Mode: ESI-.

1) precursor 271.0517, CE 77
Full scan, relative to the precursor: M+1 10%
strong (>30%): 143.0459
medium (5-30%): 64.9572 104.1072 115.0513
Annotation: Ion C8H14ClN2O6-, likely [M+Cl]- of C8H14N2O6; structure open. What was isolated is the M+2 isotope of that ion. tR 351 s.

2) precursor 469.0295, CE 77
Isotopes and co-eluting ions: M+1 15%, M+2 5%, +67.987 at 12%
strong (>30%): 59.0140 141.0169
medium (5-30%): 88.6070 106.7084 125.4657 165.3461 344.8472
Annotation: Reads as salt cluster ion (C12H18O12Na5-). A better scan would help confirm this. tR 586 s.

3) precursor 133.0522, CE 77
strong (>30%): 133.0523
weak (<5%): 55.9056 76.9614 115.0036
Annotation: Ion formula probably C6H5N4-. The spectrum may be mixed. tR 452 s.

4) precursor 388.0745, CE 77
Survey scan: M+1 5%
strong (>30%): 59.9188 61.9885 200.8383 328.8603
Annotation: Likely inorganic or metal-containing ion. tR 588 s.

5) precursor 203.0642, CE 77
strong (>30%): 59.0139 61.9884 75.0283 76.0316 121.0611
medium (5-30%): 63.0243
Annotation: No annotation. tR 552 s.

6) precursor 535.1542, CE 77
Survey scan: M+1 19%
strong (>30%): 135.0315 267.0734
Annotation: Ion formula C20H23N8O10-; adduct and structure open. Likely class: Purine nucleosides. tR 264 s.
Annotated peaks: 135.0315 = C5H3N4O-; 267.0734 = C10H11N4O5-

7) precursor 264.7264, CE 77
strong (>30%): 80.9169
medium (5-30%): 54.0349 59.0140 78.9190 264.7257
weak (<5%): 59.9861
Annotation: Unassigned. The spectrum may be mixed. tR 370 s.

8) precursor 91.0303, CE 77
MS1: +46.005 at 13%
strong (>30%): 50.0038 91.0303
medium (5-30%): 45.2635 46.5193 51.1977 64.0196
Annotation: Ion C5H3N2-, likely [M-H]- of C5H4N2; structure open. tR 72 s.
Annotated peaks: 50.0038 = C3N- (C2H3N lost); 64.0196 = C4H2N- (HCN lost); 91.0303 = C5H3N2- precursor
Chance of each structure for C5H4N2 [M-H]-: 0.11 Pyrrole-2-carbonitrile, N#Cc1ccc[nH]1; 0.07 1H-pyrrole-3-carbonitrile, N#Cc1cc[nH]c1; 0.03 pent-2-enedinitrile, N#CC=CCC#N; 0.79 none of these

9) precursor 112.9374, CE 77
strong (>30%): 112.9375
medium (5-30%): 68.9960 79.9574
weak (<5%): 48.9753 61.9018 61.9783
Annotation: Ion formula probably HO3S2-. This ion alone may not settle the call. tR 905 s.
Annotated peaks: 48.9753 = HOS- (O2S lost); 112.9375 = HO3S2- precursor

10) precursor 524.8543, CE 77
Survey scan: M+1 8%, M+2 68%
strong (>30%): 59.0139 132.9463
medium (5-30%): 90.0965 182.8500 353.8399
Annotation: Likely inorganic or metal-containing ion. tR 488 s.

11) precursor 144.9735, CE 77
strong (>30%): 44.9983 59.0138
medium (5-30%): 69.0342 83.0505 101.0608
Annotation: Not annotated. tR 487 s.

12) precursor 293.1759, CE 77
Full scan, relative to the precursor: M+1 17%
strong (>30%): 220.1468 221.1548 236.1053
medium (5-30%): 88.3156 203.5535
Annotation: Ion C17H25O4-, likely [M-H]- of C17H26O4; structure open. tR 398 s.
Annotated peaks: 220.1468 = C14H20O2-•; 221.1548 = C14H21O2- (C3H4O2 lost); 236.1053 = C13H16O4-•
Chance of each structure for C17H26O4 [M-H]-: 0.36 CC(C)(C)C1=CC(O)(CCC(=O)O)C=C(C(C)(C)C)C1=O; 0.04 CCOC(=O)C1=CC(O)(C(C)(C)C)C(=O)C(C(C)(C)C)=C1; 0.04 (3,5-ditert-butyl-4-hydroxyphenyl) 3-hydroxypropanoate, CC(C)(C)c1cc(OC(=O)CCO)cc(C(C)(C)C)c1O; 0.56 none of these

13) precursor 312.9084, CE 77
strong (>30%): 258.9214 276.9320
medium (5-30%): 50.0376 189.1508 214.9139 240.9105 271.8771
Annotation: Reads as silver adduct ion (AgC8H4N3O2S-). tR 449 s.

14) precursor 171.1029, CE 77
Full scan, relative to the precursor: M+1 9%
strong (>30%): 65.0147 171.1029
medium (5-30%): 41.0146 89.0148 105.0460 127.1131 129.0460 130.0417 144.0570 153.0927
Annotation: Ion formula probably C9H15O3-. tR 92 s.

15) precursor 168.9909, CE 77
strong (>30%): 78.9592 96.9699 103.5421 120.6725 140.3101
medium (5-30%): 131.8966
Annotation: Ion C3H6O6P-, likely [M-H]- of C3H7O6P; structure open. tR 727 s.
Annotated peaks: 78.9592 = O3P- (C3H6O3 lost); 96.9699 = H2O4P- (C3H4O2 lost)
Chance of each structure for C3H7O6P [M-H]-: 0.30 Glyceraldehyde 3-phosphate, O=CC(O)COP(=O)(O)O; 0.17 Dihydroxyacetone phosphate, O=C(CO)COP(=O)(O)O; 0.08 2-phosphonooxypropanoic acid, CC(OP(=O)(O)O)C(=O)O; 0.45 none of these

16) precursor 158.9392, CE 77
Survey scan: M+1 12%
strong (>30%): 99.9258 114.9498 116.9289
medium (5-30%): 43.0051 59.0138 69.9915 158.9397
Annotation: Likely metal adduct ion. tR 909 s.

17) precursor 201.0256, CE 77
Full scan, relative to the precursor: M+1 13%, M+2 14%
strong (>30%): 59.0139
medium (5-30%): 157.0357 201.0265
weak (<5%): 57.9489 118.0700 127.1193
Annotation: Formula candidates: C5H13O4S2- 0.09. tR 711 s.

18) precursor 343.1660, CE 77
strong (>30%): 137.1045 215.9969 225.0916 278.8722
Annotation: Ion formula probably C19H23N2O4-. Much of the strong signal is not assigned to this ion. tR 313 s.

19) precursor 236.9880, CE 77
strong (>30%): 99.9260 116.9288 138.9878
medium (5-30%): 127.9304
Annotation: Likely inorganic or metal-containing ion. tR 910 s.

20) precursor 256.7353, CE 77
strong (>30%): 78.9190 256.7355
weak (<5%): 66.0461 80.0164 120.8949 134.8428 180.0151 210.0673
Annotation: Likely inorganic or metal-containing ion. tR 368 s.

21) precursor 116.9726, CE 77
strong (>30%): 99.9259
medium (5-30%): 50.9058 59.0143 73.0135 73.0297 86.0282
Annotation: No confident match or formula. The spectrum may be mixed. tR 653 s.

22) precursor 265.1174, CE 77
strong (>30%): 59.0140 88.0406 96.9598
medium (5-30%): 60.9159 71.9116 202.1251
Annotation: Unassigned. The spectrum may be mixed. tR 806 s.

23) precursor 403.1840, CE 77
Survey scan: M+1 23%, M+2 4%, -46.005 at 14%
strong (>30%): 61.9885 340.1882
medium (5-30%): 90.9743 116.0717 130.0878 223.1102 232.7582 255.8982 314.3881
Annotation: Not annotated. tR 128 s.

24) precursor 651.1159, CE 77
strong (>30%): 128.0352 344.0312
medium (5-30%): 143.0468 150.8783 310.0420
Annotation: Formula candidates: C23H27N2O20- 0.09. tR 676 s.

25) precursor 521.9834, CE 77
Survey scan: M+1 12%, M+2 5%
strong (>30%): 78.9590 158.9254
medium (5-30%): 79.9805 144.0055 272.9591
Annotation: Tentatively Guanosine triphosphate, Nc1nc2c(ncn2C2OC(COP(=O)(O)OP(=O)(O)OP(=O)(O)O)C(O)C2O)c(=O)[nH]1 or a related isomer (C10H16N5O14P3, [M-H]-). tR 960 s.
Annotated peaks: 78.9590 = O3P-; 144.0055 = C3H2N3O4-
Chance of each structure for C10H16N5O14P3 [M-H]-: 0.41 Guanosine triphosphate, Nc1nc2c(ncn2C2OC(COP(=O)(O)OP(=O)(O)OP(=O)(O)O)C(O)C2O)c(=O)[nH]1; 0.07 Nc1nc2c([nH]c(=O)n2C2CC(O)C(COP(=O)(O)OP(=O)(O)OP(=O)(O)O)O2)c(=O)[nH]1; 0.04 N=c1c2ncn(C3OC(COP(=O)(O)OP(=O)(O)OP(=O)(O)O)C(O)C3O)c2ncn1O; 0.48 none of these

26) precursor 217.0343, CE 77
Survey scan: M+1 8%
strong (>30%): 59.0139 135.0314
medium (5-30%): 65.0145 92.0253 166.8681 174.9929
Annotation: Not annotated. tR 167 s.

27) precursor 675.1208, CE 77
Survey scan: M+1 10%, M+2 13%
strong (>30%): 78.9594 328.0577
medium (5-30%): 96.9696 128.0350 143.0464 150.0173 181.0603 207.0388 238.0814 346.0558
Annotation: No annotation. tR 675 s.

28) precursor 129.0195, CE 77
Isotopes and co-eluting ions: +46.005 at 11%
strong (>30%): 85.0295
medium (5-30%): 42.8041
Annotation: Ion C5H5O4-, likely [M-H]- of C5H6O4; structure open. A better scan would help confirm this. tR 907 s.
Annotated peaks: 85.0295 = C4H5O2- (CO2 lost)
Chance of each structure for C5H6O4 [M-H]-: 0.12 Itaconic acid, C=C(CC(=O)O)C(=O)O; 0.88 none of these

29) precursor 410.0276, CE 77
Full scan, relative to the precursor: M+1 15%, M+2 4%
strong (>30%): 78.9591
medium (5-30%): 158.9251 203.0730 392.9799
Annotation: Likely 2'-deoxyadenosine 5'-diphosphate, Nc1ncnc2c1ncn2C1CC(O)C(COP(=O)(O)OP(=O)(O)O)O1 or a close isomer (C10H15N5O9P2, [M-H]-). tR 737 s.
Annotated peaks: 78.9591 = O3P-
Chance of each structure for C10H15N5O9P2 [M-H]-: 0.48 2'-deoxyadenosine 5'-diphosphate, Nc1ncnc2c1ncn2C1CC(O)C(COP(=O)(O)OP(=O)(O)O)O1; 0.09 Nc1ncnc2c1ncn2C1CC(OP(=O)(O)OP(=O)(O)O)C(CO)O1; 0.07 Nc1ncnc2c1ncn2C1OC(COP(=O)(O)OP(=O)(O)O)CC1O; 0.04 Nc1ncnc2c1ncn2C1OC(COP(=O)(O)OP(=O)(O)O)C1CO; 0.03 CC1OC(n2cnc3c(N)ncnc32)C(OP(=O)(O)O)C1OP(=O)(O)O; 0.29 none of these

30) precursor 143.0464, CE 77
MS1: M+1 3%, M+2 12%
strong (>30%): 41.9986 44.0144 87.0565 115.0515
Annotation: Ion C5H7N2O3-, likely [M-H]- of C5H8N2O3; structure open. tR 353 s.
Annotated peaks: 41.9986 = CNO-; 44.0144 = CH2NO- (C4H5NO2 lost); 87.0565 = C3H7N2O- (C2O2 lost); 115.0515 = C4H7N2O2- (CO lost)
Chance of each structure for C5H8N2O3 [M-H]-: 0.13 3-hydroxy-6-methylpiperazine-2,5-dione, CC1NC(=O)C(O)NC1=O; 0.09 2-(oxaldehydoylamino)propanamide, CC(NC(=O)C=O)C(N)=O; 0.78 none of these

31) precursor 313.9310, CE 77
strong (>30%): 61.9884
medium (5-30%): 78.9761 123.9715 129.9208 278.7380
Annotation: Likely inorganic or metal-containing ion. tR 770 s.

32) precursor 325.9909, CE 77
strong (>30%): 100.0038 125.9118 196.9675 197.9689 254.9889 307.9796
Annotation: Likely inorganic or metal-containing ion. tR 675 s.

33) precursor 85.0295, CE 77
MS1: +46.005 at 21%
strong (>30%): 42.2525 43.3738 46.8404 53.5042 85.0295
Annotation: Ion formula probably C4H5O2-. A better scan would help confirm this. Much of the strong signal is not assigned to this ion. tR 913 s.

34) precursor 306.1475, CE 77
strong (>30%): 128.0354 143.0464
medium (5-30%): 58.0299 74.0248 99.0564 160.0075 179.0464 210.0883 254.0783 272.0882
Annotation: Unknown. The spectrum may be mixed. tR 677 s.

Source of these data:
Source: Escherichia coli
Instrument: Thermo Orbitrap Exploris 240
Preparation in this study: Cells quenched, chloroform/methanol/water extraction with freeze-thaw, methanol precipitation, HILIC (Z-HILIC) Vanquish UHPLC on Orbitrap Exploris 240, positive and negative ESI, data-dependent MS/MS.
Strain: clinical isolate
Dose: 4x MIC
Time: 4 h
Material: bacterial cell pellet
Study: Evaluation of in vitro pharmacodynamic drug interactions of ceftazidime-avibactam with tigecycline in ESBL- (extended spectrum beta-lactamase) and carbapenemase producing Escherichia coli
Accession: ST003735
